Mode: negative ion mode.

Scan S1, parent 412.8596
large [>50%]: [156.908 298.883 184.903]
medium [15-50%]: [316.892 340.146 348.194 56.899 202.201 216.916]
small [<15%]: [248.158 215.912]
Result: Likely inorganic or metal-containing ion.
